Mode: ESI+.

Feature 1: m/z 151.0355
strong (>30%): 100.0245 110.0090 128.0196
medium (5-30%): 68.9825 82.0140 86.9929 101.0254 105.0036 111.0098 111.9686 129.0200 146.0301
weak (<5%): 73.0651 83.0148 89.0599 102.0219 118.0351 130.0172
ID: Reads as magnesium adduct ion (MgC5H7N2O2+). (p = 0.79). RT = 138 s

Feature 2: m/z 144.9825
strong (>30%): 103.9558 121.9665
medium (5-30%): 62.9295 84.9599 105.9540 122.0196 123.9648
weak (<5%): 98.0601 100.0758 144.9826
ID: Likely inorganic or metal-containing ion. (p = 0.80). RT = 140 s

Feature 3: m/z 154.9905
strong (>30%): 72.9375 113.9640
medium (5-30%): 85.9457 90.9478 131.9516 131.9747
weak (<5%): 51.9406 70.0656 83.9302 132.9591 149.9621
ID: Likely inorganic or metal-containing ion. (p = 0.80). RT = 141 s

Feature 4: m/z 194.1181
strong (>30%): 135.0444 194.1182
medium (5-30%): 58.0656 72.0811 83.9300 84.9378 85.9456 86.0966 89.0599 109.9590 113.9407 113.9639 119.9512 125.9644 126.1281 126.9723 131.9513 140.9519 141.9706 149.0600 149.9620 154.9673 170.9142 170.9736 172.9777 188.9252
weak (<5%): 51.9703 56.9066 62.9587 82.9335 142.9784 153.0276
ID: Composition C11H16NO2+; not identified further. This scan alone may not settle the call. RT = 145 s

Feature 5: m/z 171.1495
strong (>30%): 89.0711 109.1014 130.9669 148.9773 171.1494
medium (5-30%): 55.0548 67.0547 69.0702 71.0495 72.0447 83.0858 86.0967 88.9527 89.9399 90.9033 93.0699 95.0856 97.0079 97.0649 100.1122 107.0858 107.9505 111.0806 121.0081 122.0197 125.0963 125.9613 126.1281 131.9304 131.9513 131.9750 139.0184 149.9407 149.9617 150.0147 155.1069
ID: Ion formula probably C9H19N2O+. Much of the strong signal is not assigned to this ion. RT = 147 s

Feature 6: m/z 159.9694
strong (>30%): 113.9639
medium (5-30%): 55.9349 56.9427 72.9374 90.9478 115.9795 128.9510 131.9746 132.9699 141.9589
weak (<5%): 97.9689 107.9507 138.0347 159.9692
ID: Likely inorganic or metal-containing ion. (p = 0.80). RT = 148 s

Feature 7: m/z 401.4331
strong (>30%): 86.0966 [C5H12N+] 126.1282 [C8H16N+] 401.4328 [C22H53N6+ (precursor)]
medium (5-30%): 127.1314 157.1707 [C9H21N2+]
weak (<5%): 76.0349 150.9267 155.9859 214.1561 316.3459 [C17H42N5+]
ID: Ion formula probably C22H53N6+. (p = 0.66). RT = 149 s.
Candidates for C22H52N6 [M+H]+, with the chance of each: CNCCCCNCCCCNCCCCNCCCCNCCCCNC (in silico) (24%); other (76%)

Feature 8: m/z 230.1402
strong (>30%): 230.1403 [C12H16N5+ (precursor)]
medium (5-30%): 72.0811 [C4H10N+] 86.0966 [C5H12N+] 124.0872 [C6H10N3+] 126.1280 148.0873 [C8H10N3+]
weak (<5%): 75.9120 84.9597 90.0002 100.9498 136.9465 164.9836 189.1144 [C10H13N4+]
ID: Composition C12H16N5+; not identified further. (p = 0.97). RT = 150 s

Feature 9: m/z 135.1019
strong (>30%): 73.0651 [C4H9O+ from *CCOCC] 91.0543
medium (5-30%): 72.0812 78.0810 86.0968 89.0599 [C4H9O2+] 99.1046 126.1282 132.9778
weak (<5%): 63.9419
ID: Likely 2-(2-Ethoxyethoxy)ethanol, CCOCCOCCO (C6H14O3, [M+H]+). Likely class: Organooxygen compounds. (p = 0.81). RT = 151 s.
Candidates for C6H14O3 [M+H]+, with the chance of each: 2-(2-Ethoxyethoxy)ethanol, CCOCCOCCO (81%); other (19%)

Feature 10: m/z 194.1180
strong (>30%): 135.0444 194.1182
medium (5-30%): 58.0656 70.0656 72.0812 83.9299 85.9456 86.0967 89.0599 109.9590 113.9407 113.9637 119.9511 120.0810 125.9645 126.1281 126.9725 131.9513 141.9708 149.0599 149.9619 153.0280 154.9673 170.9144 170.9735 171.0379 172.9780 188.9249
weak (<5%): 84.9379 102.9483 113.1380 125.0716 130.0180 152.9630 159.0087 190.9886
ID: Ion C11H16NO2+, likely [M+H]+ of C11H15NO2; structure open. RT = 155 s

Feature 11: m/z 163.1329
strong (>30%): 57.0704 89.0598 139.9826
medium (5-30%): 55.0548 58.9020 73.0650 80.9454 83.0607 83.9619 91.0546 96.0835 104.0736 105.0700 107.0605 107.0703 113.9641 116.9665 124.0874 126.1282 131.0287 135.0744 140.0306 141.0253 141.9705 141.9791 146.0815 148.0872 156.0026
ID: Ion C8H19O3+, likely [M+H]+ of C8H18O3; structure open. Much of the strong signal is not assigned to this ion. RT = 156 s

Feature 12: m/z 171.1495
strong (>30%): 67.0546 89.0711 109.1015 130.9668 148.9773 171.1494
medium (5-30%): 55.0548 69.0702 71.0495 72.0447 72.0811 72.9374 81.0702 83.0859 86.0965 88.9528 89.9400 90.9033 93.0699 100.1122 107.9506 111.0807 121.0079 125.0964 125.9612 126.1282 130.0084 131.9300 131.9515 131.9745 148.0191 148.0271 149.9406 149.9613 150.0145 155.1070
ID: Ion formula probably C9H19N2O+. Much of the strong signal is not assigned to this ion. RT = 158 s

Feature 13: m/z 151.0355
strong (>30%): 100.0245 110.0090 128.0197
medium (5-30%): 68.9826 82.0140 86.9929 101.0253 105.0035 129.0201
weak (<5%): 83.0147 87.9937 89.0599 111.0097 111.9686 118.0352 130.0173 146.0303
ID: Reads as magnesium adduct ion (MgC5H7N2O2+). (p = 0.79). RT = 159 s

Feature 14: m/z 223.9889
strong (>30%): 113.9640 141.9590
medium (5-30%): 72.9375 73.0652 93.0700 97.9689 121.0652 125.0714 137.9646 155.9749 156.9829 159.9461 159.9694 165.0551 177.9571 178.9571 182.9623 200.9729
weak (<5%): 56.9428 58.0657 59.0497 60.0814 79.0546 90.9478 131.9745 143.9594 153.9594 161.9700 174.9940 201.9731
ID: Likely inorganic or metal-containing ion. (p = 0.80). RT = 161 s

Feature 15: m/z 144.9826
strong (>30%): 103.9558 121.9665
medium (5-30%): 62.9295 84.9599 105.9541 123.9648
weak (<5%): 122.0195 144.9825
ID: Likely inorganic or metal-containing ion. (p = 0.80). RT = 161 s

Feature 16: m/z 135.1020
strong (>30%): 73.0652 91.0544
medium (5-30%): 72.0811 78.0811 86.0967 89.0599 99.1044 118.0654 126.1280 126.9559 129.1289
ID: Mass differences fit C2H6O to 89.0599. By mass alone: 89.0599 C4H9O2+, 86.0967 C5H12N+, 72.0811 C4H10N+. No formula scored well. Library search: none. RT = 161 s

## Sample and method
Instrument: Q Exactive
Run type: blank
Method: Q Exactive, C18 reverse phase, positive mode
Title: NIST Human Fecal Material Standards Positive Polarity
